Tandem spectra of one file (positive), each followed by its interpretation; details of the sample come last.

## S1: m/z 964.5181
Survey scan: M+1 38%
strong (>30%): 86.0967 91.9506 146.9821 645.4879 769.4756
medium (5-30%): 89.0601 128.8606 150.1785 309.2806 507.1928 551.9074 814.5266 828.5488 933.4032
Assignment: Fragments with one fitting formula: 89.0601 C4H9O2+, 86.0967 C5H12N+. Often a marker: 86.0967 (leucine or isoleucine immonium); isomers are possible. No confident formula. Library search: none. Observed at 7.8 min. Energy setting: 27.5.

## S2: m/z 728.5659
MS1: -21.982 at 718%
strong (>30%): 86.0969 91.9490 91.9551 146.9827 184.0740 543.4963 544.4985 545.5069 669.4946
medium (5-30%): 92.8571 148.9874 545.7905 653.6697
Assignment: Mass differences fit C3H9N to 669.4946. Fragments with one fitting formula: 86.0969 C5H12N+. No confident formula. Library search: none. Observed at 8.4 min. Energy setting: 27.5.

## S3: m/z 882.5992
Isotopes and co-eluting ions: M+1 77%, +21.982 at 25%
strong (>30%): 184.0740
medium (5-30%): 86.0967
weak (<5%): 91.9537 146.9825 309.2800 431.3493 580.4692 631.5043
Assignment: Ion C52H85NO8P+, likely [M+H]+ of C52H84NO8P; structure open. A better scan would help confirm this. Observed at 8.7 min. Energy setting: 27.5.

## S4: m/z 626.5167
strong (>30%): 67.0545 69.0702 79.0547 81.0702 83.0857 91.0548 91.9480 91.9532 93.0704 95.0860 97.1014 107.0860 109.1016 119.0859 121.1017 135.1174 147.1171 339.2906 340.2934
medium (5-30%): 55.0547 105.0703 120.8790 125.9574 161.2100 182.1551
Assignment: Fragments with one fitting formula: 121.1017 C9H13+, 119.0859 C9H11+, 95.0860 C7H11+, 91.0548 C7H7+, 83.0857 C6H11+, 81.0702 C6H9+, 69.0702 C5H9+, 67.0545 C5H7+. Often a marker: 91.0548 (benzyl or tropylium); isomers are possible. No confident formula. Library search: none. Observed at 8.8 min. Energy setting: 27.5.

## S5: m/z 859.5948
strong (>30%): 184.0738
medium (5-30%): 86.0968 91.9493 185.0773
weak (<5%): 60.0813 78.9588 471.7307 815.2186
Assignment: Ion formula probably C46H85NO11P+. What was isolated is the M+1 isotope of that ion. Observed at 9.2 min. Energy setting: 27.5.

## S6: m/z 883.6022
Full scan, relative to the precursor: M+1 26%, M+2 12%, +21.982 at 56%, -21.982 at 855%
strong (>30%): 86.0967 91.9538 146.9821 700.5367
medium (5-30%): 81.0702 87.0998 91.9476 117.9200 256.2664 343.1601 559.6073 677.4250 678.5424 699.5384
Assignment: Fragments with one fitting formula: 86.0967 C5H12N+, 81.0702 C6H9+. Often a marker: 86.0967 (leucine or isoleucine immonium); isomers are possible. No confident formula. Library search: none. Observed at 10.0 min. Energy setting: 27.5.

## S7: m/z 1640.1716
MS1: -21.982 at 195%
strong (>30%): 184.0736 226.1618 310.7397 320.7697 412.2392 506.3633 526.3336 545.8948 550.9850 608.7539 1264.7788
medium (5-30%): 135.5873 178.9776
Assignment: Ion formula probably C94H165N2O16P2+. Observed at 10.9 min. Energy setting: 27.5.

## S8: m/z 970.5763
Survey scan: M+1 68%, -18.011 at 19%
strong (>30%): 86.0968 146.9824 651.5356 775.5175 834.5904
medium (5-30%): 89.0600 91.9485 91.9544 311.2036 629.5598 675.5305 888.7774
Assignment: Fragments with one fitting formula: 89.0600 C4H9O2+, 86.0968 C5H12N+. Often a marker: 89.0600 (polyethylene glycol unit), 86.0968 (leucine or isoleucine immonium); isomers are possible. No confident formula. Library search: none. Observed at 12.0 min. Energy setting: 27.5.

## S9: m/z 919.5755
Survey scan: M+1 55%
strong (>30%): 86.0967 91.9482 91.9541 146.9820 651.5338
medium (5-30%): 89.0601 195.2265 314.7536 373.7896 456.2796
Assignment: Fragments with one fitting formula: 89.0601 C4H9O2+, 86.0967 C5H12N+. Often a marker: 89.0601 (polyethylene glycol unit), 86.0967 (leucine or isoleucine immonium); isomers are possible. No confident formula. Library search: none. Observed at 12.1 min. Energy setting: 27.5.

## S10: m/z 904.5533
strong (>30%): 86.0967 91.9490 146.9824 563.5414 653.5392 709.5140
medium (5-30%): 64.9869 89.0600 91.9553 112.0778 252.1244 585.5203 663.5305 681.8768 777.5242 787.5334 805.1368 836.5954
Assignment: Fragments with one fitting formula: 89.0600 C4H9O2+, 86.0967 C5H12N+. Often a marker: 86.0967 (leucine or isoleucine immonium); isomers are possible. No confident formula. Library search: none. The spectrum may be mixed. Observed at 12.1 min. Energy setting: 27.5.

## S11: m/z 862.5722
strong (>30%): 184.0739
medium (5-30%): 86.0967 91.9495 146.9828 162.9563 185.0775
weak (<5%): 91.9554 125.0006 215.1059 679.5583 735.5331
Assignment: Ion formula probably C47H86KNO8P+. The spectrum may be mixed. Observed at 12.1 min. Energy setting: 27.5.

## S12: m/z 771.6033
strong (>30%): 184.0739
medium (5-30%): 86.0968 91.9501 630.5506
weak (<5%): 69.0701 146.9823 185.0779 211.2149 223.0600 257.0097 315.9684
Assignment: Ion formula probably C43H84N2O7P+. The spectrum may be mixed. Observed at 12.1 min. Energy setting: 27.5.

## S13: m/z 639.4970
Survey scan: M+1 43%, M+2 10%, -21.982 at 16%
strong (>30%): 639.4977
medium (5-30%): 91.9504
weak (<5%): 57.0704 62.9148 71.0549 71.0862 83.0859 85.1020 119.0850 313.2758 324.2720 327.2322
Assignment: Fragment formulas: 327.2322 C22H31O2+, 119.0850 C9H11+. Ion formula probably C41H67O5+. Observed at 12.2 min. Energy setting: 27.5.

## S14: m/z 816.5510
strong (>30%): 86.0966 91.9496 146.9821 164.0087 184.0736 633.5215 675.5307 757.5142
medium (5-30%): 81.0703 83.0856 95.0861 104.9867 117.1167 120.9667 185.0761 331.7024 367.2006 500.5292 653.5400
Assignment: Mass differences fit C2H8NO4P to 675.5307. Peaks explained: 367.2006 C18H33NaO4P+, 164.0087 C2H8NNaO4P+, 146.9821 C2H5NaO4P+, 86.0966 C5H12N+, 83.0856 C6H11+, 81.0703 C6H9+. Ion formula probably C45H80NNaO8P+. Class: Glycerophospholipids. The spectrum may be mixed. Observed at 12.3 min. Energy setting: 27.5.

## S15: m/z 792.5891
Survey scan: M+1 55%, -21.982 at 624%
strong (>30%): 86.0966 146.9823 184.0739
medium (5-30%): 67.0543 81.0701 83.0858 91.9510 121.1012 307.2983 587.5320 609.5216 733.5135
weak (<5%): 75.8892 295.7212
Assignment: Main product ions: 733.5135 C41H75NaO7P+, 146.9823 C2H5NaO4P+, 121.1012 C9H13+, 86.0966 C5H12N+, 83.0858 C6H11+, 67.0543 C5H7+. Ion formula probably C44H84NNaO7P+. Class: Glycerophospholipids. Observed at 12.4 min. Energy setting: 27.5.

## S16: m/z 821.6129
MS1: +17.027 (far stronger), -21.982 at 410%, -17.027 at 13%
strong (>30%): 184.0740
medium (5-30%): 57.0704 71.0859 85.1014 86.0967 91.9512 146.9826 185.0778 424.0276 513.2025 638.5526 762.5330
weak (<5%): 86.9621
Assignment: Fragments with one fitting formula: 86.0967 C5H12N+, 85.1014 C6H13+, 71.0859 C5H11+, 57.0704 C4H9+. No confident formula. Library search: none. Observed at 12.4 min. Energy setting: 27.5.

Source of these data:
Organism or sample type: Mus musculus
MS platform: Thermo Q Exactive Orbitrap
Material: blood plasma
Treatment: vehicle
Medium: high-fat diet
Sample: chromatography: Reversed phase; Thermo Acclaim C30 (150 x 2.1mm,3um); diet: HFD; sample source: Plasma
Data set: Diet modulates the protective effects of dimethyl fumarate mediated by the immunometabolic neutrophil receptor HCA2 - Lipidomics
